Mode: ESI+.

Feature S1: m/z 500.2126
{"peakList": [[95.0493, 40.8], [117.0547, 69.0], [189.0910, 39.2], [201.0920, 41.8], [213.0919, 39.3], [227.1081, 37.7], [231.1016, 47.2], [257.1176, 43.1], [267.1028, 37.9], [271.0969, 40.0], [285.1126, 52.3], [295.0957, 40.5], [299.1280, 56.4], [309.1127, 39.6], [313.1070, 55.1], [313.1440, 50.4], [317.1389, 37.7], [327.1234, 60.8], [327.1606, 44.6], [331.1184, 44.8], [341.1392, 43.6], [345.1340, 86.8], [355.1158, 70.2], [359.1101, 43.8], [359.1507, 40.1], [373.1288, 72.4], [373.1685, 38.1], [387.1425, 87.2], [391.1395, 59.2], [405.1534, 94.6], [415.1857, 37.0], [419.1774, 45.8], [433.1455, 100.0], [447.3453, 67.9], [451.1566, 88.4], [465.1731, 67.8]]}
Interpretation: C23H34NO11+; most likely C23H30O11 as [M+NH4]+. No structure assigned. Eluted at 6.5 min.

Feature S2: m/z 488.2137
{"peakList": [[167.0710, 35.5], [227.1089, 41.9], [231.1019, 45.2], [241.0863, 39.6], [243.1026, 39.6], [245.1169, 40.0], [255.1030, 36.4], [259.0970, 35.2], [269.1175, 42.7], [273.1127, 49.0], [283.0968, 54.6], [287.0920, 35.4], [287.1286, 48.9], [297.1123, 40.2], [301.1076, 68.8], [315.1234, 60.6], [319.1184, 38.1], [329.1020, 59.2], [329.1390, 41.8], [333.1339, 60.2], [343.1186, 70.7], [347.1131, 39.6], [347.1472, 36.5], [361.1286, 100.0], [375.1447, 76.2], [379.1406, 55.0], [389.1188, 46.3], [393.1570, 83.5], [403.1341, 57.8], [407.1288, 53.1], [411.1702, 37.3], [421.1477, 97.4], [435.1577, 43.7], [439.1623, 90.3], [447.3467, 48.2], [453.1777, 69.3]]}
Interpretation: C22H34NO11+; most likely C22H30O11 as [M+NH4]+. No structure assigned. Eluted at 6.5 min.

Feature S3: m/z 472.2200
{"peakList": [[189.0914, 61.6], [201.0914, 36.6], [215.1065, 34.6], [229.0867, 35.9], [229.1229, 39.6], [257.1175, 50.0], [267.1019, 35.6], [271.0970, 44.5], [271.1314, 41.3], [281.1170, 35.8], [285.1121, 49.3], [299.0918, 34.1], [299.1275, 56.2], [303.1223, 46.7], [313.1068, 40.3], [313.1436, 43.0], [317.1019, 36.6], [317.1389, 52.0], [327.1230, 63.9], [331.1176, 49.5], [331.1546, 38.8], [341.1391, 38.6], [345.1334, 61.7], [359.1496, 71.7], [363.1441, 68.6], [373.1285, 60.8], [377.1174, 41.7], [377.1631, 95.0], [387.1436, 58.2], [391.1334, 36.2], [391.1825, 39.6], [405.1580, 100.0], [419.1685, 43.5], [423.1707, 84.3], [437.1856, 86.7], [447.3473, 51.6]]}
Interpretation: C22H34NO10+; most likely C22H30O10 as [M+NH4]+. No structure assigned. Eluted at 6.5 min.

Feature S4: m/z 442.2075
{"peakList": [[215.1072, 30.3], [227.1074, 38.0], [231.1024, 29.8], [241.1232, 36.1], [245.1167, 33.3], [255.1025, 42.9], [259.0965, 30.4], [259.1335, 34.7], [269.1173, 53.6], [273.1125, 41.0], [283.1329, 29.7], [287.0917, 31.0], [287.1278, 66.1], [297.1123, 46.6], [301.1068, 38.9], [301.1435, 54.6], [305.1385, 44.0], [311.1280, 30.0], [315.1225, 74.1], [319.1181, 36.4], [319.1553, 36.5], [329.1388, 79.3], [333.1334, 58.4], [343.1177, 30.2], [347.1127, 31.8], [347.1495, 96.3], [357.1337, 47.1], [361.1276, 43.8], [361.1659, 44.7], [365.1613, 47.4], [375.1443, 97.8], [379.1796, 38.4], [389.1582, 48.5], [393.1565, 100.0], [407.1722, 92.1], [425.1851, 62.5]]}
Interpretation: C21H32NO9+; most likely C21H28O9 as [M+NH4]+. No structure assigned. Estimated probability 0.97. Eluted at 6.6 min.
Annotated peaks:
- m/z 215.1072 C14H15O2+
- m/z 227.1074 C15H15O2+
- m/z 231.1024 C14H15O3+
- m/z 241.1232 C16H17O2+
- m/z 245.1167 C15H17O3+
- m/z 259.1335 C16H19O3+
- m/z 283.1329 C18H19O3+
- m/z 297.1123 C18H17O4+
- m/z 301.1435 C18H21O4+
- m/z 305.1385 C17H21O5+
- m/z 311.1280 C19H19O4+
- m/z 315.1225 C18H19O5+
- m/z 319.1553 C18H23O5+
- m/z 329.1388 C19H21O5+
- m/z 333.1334 C18H21O6+
- m/z 343.1177 C19H19O6+
- m/z 347.1127 C18H19O7+
- m/z 347.1495 C19H23O6+
- m/z 357.1337 C20H21O6+
- m/z 361.1276 C19H21O7+
- m/z 361.1659 C20H25O6+
- m/z 375.1443 C20H23O7+

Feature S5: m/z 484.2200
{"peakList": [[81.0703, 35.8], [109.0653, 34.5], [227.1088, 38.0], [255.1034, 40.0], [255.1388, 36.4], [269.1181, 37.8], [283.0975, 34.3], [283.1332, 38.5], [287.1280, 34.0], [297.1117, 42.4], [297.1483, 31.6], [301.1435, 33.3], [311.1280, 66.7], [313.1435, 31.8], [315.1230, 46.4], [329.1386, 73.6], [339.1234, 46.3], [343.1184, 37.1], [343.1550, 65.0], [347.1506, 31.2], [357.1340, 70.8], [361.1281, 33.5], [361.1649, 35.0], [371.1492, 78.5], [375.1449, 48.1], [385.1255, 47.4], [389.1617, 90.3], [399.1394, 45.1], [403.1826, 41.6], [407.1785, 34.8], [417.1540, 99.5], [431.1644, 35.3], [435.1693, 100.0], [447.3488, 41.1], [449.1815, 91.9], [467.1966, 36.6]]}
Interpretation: Ion formula C23H34NO10+; adduct and structure open. Eluted at 6.7 min.

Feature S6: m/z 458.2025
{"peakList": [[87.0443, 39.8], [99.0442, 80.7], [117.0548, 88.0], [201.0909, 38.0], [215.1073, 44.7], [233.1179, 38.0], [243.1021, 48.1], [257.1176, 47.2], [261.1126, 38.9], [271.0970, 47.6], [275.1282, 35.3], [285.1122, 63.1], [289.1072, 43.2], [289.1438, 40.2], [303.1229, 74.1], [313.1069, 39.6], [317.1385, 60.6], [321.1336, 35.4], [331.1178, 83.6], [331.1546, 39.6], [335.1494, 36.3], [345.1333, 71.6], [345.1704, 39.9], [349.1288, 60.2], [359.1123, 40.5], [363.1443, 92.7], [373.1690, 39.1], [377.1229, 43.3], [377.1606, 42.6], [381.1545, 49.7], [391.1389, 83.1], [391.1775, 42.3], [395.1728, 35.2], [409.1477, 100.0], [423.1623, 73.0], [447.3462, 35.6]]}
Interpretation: C21H32NO10+; most likely C21H28O10 as [M+NH4]+. No structure assigned. Estimated probability 0.95. Eluted at 6.7 min.
Annotated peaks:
- m/z 87.0443 C4H7O2+
- m/z 99.0442 C5H7O2+
- m/z 117.0548 C5H9O3+
- m/z 201.0909 C13H13O2+
- m/z 215.1073 C14H15O2+
- m/z 233.1179 C14H17O3+
- m/z 243.1021 C15H15O3+
- m/z 261.1126 C15H17O4+
- m/z 275.1282 C16H19O4+
- m/z 289.1438 C17H21O4+
- m/z 313.1069 C18H17O5+
- m/z 317.1385 C18H21O5+
- m/z 321.1336 C17H21O6+
- m/z 331.1178 C18H19O6+
- m/z 331.1546 C19H23O5+
- m/z 335.1494 C18H23O6+
- m/z 345.1333 C19H21O6+
- m/z 345.1704 C20H25O5+
- m/z 349.1288 C18H21O7+
- m/z 359.1123 C19H19O7+
- m/z 363.1443 C19H23O7+
- m/z 377.1229 C19H21O8+
- m/z 377.1606 C20H25O7+
- m/z 381.1545 C19H25O8+
- m/z 391.1389 C20H23O8+

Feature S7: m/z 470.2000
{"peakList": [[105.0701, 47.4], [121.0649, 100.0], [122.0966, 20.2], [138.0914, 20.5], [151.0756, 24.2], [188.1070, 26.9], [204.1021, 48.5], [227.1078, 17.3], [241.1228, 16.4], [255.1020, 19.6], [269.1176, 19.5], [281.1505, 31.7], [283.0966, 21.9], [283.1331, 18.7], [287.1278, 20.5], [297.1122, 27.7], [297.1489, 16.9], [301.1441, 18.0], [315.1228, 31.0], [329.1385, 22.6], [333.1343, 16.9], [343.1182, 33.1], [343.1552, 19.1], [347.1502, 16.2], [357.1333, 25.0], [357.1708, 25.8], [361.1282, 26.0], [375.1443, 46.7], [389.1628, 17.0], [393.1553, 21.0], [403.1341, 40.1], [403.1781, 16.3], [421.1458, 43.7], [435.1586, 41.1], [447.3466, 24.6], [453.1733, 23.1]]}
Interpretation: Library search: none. Tentative formulas, best first: C20H33NNaO10+ (66% of fragment height). Losses from the precursor: NH3 to 453.1733. Low-mass fragments fit 151.0756 C9H11O2+, 138.0914 C8H12NO+, 122.0966 C8H12N+, 121.0649 C8H9O+, 105.0701 C8H9+. Eluted at 6.7 min.

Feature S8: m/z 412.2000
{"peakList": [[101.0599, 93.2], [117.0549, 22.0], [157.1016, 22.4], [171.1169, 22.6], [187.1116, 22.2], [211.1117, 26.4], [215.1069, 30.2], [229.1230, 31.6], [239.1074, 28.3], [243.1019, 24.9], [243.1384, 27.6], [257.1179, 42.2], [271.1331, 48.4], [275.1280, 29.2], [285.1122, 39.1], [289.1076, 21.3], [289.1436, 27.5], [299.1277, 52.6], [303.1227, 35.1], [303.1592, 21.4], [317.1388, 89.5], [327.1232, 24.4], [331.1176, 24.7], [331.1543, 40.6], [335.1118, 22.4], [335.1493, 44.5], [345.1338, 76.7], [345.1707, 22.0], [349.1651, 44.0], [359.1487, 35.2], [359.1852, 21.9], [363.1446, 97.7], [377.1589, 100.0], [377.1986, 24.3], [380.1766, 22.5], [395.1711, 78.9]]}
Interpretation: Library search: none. No formula scored well. Low-mass fragments fit 171.1169 C13H15+, 157.1016 C12H13+, 117.0549 C5H9O3+, 101.0599 C5H9O2+. Eluted at 6.7 min.

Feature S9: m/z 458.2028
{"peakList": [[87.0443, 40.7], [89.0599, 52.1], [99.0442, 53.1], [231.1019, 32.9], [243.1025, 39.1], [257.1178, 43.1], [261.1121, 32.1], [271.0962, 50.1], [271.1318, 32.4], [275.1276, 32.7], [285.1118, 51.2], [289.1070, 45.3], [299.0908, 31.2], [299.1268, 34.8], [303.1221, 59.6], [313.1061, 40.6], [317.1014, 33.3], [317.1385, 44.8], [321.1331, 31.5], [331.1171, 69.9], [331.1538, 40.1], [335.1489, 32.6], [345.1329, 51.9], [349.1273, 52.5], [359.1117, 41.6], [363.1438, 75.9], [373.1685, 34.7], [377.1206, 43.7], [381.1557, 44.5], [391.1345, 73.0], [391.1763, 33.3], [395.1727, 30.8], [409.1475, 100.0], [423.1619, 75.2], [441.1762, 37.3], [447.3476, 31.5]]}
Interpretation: C21H32NO10+; most likely C21H28O10 as [M+NH4]+. No structure assigned. Estimated probability 0.95. Eluted at 6.8 min.
Annotated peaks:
- m/z 87.0443 C4H7O2+
- m/z 89.0599 C4H9O2+
- m/z 99.0442 C5H7O2+
- m/z 231.1019 C14H15O3+
- m/z 243.1025 C15H15O3+
- m/z 261.1121 C15H17O4+
- m/z 275.1276 C16H19O4+
- m/z 317.1385 C18H21O5+
- m/z 321.1331 C17H21O6+
- m/z 331.1171 C18H19O6+
- m/z 331.1538 C19H23O5+
- m/z 335.1489 C18H23O6+
- m/z 345.1329 C19H21O6+
- m/z 363.1438 C19H23O7+
- m/z 381.1557 C19H25O8+
- m/z 441.1762 C21H29O10+

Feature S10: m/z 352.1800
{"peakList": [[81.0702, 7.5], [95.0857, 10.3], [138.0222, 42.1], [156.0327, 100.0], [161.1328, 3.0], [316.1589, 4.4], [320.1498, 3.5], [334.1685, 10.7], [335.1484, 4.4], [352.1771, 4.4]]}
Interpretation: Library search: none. Tentative formulas, best first: C15H30NO6S+ (83% of fragment height). The first would be C15H29NO6S as [M+H]+. Under C15H30NO6S+: assigned ions: 334.1685 C15H28NO5S+, 316.1589 C15H26NO4S+, 156.0327 C3H10NO4S+, 138.0222 C3H8NO3S+, 95.0857 C7H11+, 81.0702 C6H9+. Losses from the precursor: H2O to 334.1685. Eluted at 6.8 min.

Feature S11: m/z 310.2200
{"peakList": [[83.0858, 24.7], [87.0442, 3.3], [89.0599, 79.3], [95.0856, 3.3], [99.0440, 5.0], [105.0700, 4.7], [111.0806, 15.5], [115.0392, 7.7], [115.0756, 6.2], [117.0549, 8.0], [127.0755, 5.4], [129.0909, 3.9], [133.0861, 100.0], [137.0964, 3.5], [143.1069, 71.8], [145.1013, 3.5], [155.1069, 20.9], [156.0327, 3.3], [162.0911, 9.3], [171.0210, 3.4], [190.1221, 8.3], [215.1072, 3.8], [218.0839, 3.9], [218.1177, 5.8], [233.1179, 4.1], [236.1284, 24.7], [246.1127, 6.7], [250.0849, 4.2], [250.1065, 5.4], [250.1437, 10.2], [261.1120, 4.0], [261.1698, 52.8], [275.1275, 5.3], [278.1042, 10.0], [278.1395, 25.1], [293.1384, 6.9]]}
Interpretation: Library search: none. No formula scored well. Low-mass fragments fit 111.0806 C7H11O+, 99.0440 C5H7O2+, 89.0599 C4H9O2+, 83.0858 C6H11+. Eluted at 6.9 min.

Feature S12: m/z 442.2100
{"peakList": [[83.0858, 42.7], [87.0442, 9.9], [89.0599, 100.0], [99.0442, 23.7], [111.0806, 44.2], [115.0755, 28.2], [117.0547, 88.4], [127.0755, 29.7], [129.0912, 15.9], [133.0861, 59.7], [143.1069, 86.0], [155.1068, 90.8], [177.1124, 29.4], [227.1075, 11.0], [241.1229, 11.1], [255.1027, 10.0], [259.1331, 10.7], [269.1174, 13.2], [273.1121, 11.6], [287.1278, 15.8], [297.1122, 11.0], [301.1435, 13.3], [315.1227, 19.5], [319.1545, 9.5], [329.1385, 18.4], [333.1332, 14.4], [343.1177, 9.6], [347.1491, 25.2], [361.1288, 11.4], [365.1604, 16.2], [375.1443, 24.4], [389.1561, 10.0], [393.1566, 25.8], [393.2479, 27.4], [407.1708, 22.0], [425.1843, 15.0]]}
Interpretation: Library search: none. No formula scored well. Losses from the precursor: NH3 to 425.1843. Low-mass fragments fit 155.1068 C9H15O2+, 143.1069 C8H15O2+, 133.0861 C6H13O3+, 129.0912 C7H13O2+, 127.0755 C7H11O2+, 117.0547 C5H9O3+, 115.0755 C6H11O2+, 111.0806 C7H11O+, 99.0442 C5H7O2+, 89.0599 C4H9O2+, 87.0442 C4H7O2+, 83.0858 C6H11+. Eluted at 6.9 min.

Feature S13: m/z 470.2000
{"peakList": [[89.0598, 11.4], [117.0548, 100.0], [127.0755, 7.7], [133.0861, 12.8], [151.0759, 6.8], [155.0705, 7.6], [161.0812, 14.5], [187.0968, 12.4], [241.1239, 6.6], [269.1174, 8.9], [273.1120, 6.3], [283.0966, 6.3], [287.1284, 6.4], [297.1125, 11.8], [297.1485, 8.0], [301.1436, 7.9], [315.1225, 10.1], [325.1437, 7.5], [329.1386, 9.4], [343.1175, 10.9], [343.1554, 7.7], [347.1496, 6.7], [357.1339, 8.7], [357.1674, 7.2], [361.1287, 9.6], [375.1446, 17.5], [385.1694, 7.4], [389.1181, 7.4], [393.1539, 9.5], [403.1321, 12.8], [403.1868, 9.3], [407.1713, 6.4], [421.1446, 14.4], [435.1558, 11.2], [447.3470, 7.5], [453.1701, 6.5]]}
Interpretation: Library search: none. Tentative formulas, best first: C20H33NNaO10+ (77% of fragment height). Low-mass fragments fit 161.0812 C7H13O4+, 155.0705 C8H11O3+, 151.0759 C9H11O2+, 133.0861 C6H13O3+, 127.0755 C7H11O2+, 117.0548 C5H9O3+, 89.0598 C4H9O2+. Eluted at 7.0 min.

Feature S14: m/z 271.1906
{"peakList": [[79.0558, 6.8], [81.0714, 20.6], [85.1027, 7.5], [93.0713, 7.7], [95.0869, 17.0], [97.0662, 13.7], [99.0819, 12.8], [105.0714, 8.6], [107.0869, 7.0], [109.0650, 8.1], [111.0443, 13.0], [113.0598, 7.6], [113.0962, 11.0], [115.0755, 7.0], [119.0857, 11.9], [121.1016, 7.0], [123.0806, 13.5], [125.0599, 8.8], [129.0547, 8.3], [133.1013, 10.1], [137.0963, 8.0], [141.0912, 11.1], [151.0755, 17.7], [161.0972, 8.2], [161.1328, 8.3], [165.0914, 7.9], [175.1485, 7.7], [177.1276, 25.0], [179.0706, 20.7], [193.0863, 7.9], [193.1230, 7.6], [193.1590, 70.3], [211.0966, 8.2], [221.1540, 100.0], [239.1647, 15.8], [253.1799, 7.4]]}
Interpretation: C15H27O4+; most likely C15H26O4 as [M+H]+. No structure assigned. Estimated probability 0.84. Eluted at 7.0 min.
Annotated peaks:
- m/z 109.0650 C7H9O+
- m/z 111.0443 C6H7O2+
- m/z 113.0598 C6H9O2+
- m/z 113.0962 C7H13O+
- m/z 115.0755 C6H11O2+
- m/z 119.0857 C9H11+
- m/z 121.1016 C9H13+
- m/z 123.0806 C8H11O+
- m/z 125.0599 C7H9O2+
- m/z 129.0547 C6H9O3+
- m/z 133.1013 C10H13+
- m/z 137.0963 C9H13O+
- m/z 141.0912 C8H13O2+
- m/z 161.1328 C12H17+
- m/z 175.1485 C13H19+
- m/z 177.1276 C12H17O+
- m/z 193.1230 C12H17O2+
- m/z 193.1590 C13H21O+
- m/z 221.1540 C14H21O2+
- m/z 239.1647 C14H23O3+
- m/z 253.1799 C15H25O3+

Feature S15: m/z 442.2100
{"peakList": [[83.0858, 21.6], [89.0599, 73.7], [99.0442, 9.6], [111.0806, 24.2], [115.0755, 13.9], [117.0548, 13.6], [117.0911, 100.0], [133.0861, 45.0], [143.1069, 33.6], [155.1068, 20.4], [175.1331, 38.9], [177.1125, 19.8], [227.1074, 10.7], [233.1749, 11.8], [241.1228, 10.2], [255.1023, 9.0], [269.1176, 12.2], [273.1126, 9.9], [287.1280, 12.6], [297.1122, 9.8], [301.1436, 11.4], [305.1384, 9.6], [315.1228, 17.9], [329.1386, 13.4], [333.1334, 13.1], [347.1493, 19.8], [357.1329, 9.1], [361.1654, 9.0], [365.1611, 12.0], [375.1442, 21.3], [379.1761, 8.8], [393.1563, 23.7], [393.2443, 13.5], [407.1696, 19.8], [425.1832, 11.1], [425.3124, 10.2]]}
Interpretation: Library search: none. No formula scored well. Losses from the precursor: NH3 to 425.1832. Low-mass fragments fit 155.1068 C9H15O2+, 143.1069 C8H15O2+, 133.0861 C6H13O3+, 117.0911 C6H13O2+, 117.0548 C5H9O3+, 115.0755 C6H11O2+, 111.0806 C7H11O+, 99.0442 C5H7O2+, 89.0599 C4H9O2+, 83.0858 C6H11+. Eluted at 7.0 min.

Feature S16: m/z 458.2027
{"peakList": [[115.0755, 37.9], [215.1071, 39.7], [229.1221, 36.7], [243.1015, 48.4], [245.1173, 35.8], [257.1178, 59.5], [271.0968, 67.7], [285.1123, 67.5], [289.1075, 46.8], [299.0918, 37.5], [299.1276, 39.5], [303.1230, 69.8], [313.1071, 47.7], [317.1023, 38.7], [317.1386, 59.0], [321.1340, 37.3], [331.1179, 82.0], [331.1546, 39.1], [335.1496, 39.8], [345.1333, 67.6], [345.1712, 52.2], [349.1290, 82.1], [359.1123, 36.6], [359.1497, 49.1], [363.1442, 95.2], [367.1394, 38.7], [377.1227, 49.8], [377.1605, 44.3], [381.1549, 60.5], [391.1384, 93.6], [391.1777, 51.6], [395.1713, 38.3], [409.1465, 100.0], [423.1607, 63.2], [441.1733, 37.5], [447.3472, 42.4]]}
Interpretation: C21H32NO10+; most likely C21H28O10 as [M+NH4]+. No structure assigned. Estimated probability 0.97. Eluted at 7.0 min.
Annotated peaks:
- m/z 115.0755 C6H11O2+
- m/z 215.1071 C14H15O2+
- m/z 229.1221 C15H17O2+
- m/z 243.1015 C15H15O3+
- m/z 245.1173 C15H17O3+
- m/z 299.1276 C18H19O4+
- m/z 313.1071 C18H17O5+
- m/z 317.1386 C18H21O5+
- m/z 321.1340 C17H21O6+
- m/z 331.1179 C18H19O6+
- m/z 331.1546 C19H23O5+
- m/z 335.1496 C18H23O6+
- m/z 345.1333 C19H21O6+
- m/z 349.1290 C18H21O7+
- m/z 359.1123 C19H19O7+
- m/z 359.1497 C20H23O6+
- m/z 363.1442 C19H23O7+
- m/z 367.1394 C18H23O8+
- m/z 377.1227 C19H21O8+
- m/z 377.1605 C20H25O7+
- m/z 381.1549 C19H25O8+
- m/z 391.1384 C20H23O8+
- m/z 395.1713 C20H27O8+

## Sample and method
Source given for the study: environmental samples
Instrument: Q Exactive
Preparation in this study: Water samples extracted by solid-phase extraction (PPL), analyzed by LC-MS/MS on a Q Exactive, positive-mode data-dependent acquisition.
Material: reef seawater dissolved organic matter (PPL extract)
Setting: coral reef, Moorea
Extract: solid-phase extraction (PPL)
Dataset: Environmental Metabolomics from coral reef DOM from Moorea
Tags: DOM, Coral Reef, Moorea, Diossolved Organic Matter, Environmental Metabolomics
